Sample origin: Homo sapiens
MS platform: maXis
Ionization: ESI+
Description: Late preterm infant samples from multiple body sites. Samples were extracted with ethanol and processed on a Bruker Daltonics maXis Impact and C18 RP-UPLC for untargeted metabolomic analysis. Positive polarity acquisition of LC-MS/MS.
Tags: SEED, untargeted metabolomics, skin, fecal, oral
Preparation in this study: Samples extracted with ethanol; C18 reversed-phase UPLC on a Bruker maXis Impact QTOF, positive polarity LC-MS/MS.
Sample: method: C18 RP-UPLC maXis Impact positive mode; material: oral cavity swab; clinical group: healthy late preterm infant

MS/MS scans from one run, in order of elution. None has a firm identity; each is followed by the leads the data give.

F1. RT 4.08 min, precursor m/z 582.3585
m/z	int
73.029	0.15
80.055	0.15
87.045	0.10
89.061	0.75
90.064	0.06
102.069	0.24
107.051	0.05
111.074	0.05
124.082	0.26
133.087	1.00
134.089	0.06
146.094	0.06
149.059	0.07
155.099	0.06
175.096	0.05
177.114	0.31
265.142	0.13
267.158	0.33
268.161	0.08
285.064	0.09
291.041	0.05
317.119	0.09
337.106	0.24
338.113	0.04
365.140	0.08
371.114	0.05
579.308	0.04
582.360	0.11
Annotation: Ion formula probably C38H48NO4+. Another ion of the same compound would help confirm this. (p = 0.66).
Peak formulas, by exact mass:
  582.360 C38H48NO4+ precursor
  317.119 C21H17O3+
  267.158 C15H23O4+
  265.142 C15H21O4+
  175.096 C8H15O4+
  149.059 C9H9O2+
  107.051 C7H7O+
  87.045 C4H7O2+
  73.029 C3H5O2+

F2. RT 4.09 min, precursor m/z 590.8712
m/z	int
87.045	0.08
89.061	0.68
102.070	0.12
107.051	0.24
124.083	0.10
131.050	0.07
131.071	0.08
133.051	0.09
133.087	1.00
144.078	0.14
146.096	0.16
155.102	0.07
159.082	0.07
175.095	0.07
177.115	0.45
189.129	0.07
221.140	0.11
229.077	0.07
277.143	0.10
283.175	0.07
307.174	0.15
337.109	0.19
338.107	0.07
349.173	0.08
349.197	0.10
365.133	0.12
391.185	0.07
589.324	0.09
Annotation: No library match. No formula scored well. By mass alone: 89.061 C4H9O2+, 87.045 C4H7O2+. Often a marker: 89.061 (polyethylene glycol unit); isomers are possible.

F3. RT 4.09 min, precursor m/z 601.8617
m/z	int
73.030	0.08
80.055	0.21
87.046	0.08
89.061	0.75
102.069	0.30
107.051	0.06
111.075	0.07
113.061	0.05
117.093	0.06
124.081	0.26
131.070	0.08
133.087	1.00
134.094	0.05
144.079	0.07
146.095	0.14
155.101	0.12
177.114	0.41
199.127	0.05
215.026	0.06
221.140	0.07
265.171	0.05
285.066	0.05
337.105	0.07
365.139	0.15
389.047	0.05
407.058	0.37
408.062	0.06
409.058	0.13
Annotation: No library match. No formula scored well. By mass alone: 89.061 C4H9O2+, 87.046 C4H7O2+, 73.030 C3H5O2+. Often a marker: 89.061 (polyethylene glycol unit); isomers are possible.

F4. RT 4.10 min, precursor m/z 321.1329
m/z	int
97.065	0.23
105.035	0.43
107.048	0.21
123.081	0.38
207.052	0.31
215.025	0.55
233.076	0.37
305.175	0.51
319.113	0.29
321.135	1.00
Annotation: Ion formula probably C17H21O6+. A better scan would help confirm this.

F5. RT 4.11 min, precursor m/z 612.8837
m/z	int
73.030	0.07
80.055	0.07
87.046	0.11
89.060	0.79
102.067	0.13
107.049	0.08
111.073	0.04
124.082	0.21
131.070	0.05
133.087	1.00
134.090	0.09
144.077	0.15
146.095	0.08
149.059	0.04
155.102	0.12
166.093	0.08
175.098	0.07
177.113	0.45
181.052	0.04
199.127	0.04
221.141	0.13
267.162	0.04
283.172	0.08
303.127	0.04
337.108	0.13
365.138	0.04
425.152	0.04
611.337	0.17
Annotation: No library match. No formula scored well. By mass alone: 89.060 C4H9O2+, 87.046 C4H7O2+, 73.030 C3H5O2+. Often a marker: 89.060 (polyethylene glycol unit); isomers are possible.

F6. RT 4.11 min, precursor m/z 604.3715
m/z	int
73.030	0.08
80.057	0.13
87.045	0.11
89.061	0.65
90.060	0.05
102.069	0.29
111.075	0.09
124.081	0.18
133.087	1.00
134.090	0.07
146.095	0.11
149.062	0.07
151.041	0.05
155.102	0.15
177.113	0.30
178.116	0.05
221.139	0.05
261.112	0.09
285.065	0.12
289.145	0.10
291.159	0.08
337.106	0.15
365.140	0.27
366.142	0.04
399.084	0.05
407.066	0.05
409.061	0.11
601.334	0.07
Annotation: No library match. No formula scored well. By mass alone: 89.061 C4H9O2+, 87.045 C4H7O2+, 73.030 C3H5O2+. Often a marker: 89.061 (polyethylene glycol unit); isomers are possible.

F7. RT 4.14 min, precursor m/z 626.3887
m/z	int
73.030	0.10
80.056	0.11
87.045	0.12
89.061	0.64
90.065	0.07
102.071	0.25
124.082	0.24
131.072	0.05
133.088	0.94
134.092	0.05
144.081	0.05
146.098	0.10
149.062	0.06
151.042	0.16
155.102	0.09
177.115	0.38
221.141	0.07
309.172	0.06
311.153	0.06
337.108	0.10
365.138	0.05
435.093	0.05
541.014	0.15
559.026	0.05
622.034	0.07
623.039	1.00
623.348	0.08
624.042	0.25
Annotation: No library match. No formula scored well. By mass alone: 89.061 C4H9O2+, 87.045 C4H7O2+, 73.030 C3H5O2+. Often a marker: 89.061 (polyethylene glycol unit); isomers are possible.

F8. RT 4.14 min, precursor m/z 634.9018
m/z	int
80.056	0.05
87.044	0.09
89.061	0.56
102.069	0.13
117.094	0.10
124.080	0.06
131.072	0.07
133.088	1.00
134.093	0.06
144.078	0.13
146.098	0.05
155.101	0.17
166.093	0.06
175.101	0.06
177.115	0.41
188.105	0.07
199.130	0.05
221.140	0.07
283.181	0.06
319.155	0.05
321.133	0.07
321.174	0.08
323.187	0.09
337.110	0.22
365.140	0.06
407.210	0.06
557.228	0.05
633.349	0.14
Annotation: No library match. No formula scored well. By mass alone: 89.061 C4H9O2+, 87.044 C4H7O2+. Often a marker: 89.061 (polyethylene glycol unit); isomers are possible.

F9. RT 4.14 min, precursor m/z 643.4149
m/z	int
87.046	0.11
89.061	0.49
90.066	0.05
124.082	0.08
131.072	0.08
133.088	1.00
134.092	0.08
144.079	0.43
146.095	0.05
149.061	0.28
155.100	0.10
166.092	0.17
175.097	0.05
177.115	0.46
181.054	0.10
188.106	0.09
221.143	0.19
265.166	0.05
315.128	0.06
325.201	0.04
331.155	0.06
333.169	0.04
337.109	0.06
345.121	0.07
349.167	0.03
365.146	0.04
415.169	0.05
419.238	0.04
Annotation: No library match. No formula scored well. By mass alone: 89.061 C4H9O2+, 87.046 C4H7O2+. Often a marker: 89.061 (polyethylene glycol unit); isomers are possible.

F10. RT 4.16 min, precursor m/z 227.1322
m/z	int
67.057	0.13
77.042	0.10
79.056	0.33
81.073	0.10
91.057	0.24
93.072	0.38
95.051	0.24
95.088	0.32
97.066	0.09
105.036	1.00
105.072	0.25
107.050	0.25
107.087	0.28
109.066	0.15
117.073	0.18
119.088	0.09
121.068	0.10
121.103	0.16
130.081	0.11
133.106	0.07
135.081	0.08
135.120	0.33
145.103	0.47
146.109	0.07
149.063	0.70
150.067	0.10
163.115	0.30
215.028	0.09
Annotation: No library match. No formula scored well. Mass differences fit C6H10O4 to 81.073. By mass alone: 121.103 C9H13+, 107.087 C8H11+, 95.088 C7H11+, 95.051 C6H7O+, 93.072 C7H9+, 79.056 C6H7+.

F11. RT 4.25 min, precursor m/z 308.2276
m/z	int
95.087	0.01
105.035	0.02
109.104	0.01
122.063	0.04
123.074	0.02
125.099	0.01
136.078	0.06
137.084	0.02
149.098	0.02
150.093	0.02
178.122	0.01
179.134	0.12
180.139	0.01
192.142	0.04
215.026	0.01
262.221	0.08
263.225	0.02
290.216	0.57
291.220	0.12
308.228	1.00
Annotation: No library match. No formula scored well. Mass differences fit H2O to 290.216, CH2O2 to 262.221.

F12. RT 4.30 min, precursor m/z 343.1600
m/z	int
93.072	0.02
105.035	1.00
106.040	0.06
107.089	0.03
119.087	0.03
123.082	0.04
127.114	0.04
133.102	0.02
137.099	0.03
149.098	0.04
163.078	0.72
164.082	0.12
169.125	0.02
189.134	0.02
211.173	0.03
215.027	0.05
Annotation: Ion formula probably C18H20FN4O2+. A better scan would help confirm this. (p = 0.76).
Peak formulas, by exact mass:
  163.078 C10H11O2+ (C8H9FN4 lost)
  127.114 C8H15O+

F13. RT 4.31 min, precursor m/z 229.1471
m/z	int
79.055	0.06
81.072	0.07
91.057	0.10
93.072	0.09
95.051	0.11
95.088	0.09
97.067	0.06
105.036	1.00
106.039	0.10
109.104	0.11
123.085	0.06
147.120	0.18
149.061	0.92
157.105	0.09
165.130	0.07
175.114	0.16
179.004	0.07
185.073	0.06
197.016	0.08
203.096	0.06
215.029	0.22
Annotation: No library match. No formula scored well. Mass differences fit 3 H2O to 175.114. By mass alone: 165.130 C11H17O+, 97.067 C6H9O+, 81.072 C6H9+, 79.055 C6H7+.

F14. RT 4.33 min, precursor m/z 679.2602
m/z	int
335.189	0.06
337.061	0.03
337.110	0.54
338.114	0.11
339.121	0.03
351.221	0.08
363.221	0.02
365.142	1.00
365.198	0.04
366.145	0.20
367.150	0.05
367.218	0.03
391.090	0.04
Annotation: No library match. Candidate ion formulas, none certain: C33H43O15+, score 0.49.

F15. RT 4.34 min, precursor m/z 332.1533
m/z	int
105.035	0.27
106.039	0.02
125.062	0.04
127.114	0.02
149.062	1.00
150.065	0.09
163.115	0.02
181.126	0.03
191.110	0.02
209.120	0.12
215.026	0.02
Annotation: Likely Diethylene glycol dibenzoate, O=C(OCCOCCOC(=O)c1ccccc1)c1ccccc1 (C18H18O5, [M+NH4]+). Class: Benzene and substituted derivatives. A better scan would help confirm this. (p = 0.83).
Structure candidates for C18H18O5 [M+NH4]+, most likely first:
  Diethylene glycol dibenzoate, O=C(OCCOCCOC(=O)c1ccccc1)c1ccccc1: 83%
  something else: 17%
Peak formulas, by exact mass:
  149.062 C9H9O2+ (C9H13NO3 lost)
  125.062 C7H9O2+
  105.035 C7H5O+ benzoyl

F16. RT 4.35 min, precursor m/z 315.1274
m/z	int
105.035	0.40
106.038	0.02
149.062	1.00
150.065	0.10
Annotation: [M+H]+ of C18H18O5; probably Diethylene glycol dibenzoate, O=C(OCCOCCOC(=O)c1ccccc1)c1ccccc1 or a near isomer. (p = 0.89).
Structure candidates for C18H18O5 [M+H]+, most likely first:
  Diethylene glycol dibenzoate, O=C(OCCOCCOC(=O)c1ccccc1)c1ccccc1: 48%
  something else: 52%
Peak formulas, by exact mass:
  149.062 C9H9O2+ (C9H10O3 lost)
  105.035 C7H5O+

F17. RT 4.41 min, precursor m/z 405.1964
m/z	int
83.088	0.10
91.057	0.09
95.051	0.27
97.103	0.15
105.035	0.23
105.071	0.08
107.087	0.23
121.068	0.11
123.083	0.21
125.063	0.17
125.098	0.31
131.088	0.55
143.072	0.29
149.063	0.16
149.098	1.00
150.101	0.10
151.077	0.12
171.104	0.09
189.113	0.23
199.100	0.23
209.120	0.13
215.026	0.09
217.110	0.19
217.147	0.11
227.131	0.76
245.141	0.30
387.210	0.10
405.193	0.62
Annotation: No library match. No formula scored well. By mass alone: 123.083 C8H11O+, 107.087 C8H11+, 97.103 C7H13+.

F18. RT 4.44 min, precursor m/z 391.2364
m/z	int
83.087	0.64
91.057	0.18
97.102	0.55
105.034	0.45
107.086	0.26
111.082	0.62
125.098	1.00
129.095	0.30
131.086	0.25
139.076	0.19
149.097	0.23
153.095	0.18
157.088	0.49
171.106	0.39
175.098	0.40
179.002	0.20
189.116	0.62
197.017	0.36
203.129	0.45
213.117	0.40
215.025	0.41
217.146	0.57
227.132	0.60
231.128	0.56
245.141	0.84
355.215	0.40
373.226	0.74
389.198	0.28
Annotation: Ion formula probably C19H35O8+.
Peak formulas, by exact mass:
  373.226 C19H33O7+ (H2O lost)
  355.215 C19H31O6+ (2 H2O lost)
  245.141 C12H21O5+ (C7H14O3 lost)
  217.146 C11H21O4+ (C8H14O4 lost)
  203.129 C10H19O4+ (C9H16O4 lost)
  175.098 C8H15O4+
  157.088 C8H13O3+
  149.097 C10H13O+
  139.076 C8H11O2+
  131.086 C10H11+
  125.098 C8H13O+
  111.082 C7H11O+
  107.086 C8H11+
  105.034 C7H5O+
  97.102 C7H13+
  83.087 C6H11+

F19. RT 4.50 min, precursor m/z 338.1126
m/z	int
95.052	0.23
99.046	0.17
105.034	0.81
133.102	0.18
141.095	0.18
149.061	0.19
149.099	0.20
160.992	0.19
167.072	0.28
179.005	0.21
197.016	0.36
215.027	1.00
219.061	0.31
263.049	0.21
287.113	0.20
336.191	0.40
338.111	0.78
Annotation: Ion formula probably C18H18NaO5+. The selected precursor is its M+1 isotope peak.
